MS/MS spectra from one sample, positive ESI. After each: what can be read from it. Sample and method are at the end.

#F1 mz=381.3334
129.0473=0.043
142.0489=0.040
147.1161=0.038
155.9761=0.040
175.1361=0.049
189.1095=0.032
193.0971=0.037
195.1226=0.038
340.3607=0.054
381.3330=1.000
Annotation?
Composition C22H46NaO3+; not identified further. Another ion of the same compound would help confirm this. Retention time: 514 s.

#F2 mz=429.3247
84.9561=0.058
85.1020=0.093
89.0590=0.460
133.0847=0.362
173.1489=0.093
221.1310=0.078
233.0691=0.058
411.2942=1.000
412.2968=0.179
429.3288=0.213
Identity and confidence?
By mass alone: 89.0590 C4H9O2+, 85.1020 C6H13+. Often a marker: 89.0590 (polyethylene glycol unit); isomers are possible. Retention time: 267 s.

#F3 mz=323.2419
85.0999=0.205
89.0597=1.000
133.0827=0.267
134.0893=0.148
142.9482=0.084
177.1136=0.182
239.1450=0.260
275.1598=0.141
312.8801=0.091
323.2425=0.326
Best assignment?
Likely formula C16H34O6 ([M+H]+, ion C16H35O6+). Retention time: 260 s.

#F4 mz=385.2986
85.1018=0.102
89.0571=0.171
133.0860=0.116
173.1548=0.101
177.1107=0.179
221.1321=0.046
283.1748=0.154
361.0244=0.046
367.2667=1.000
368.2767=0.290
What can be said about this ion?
By mass alone: 133.0860 C6H13O3+, 85.1018 C6H13+. Retention time: 264 s.

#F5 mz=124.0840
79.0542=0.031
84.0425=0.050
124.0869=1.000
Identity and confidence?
Composition C6H10N3+; not identified further. Retention time: 427 s.

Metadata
Organism or sample type: Homo sapiens
Instrument: maXis
Study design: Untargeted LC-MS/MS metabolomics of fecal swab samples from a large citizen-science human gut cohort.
Clinical group: unhealthy (not otherwise specified)
Material: feces
Extract: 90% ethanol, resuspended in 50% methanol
Dataset: AmericanGut3K dataset
Tags: Fecal
Accession: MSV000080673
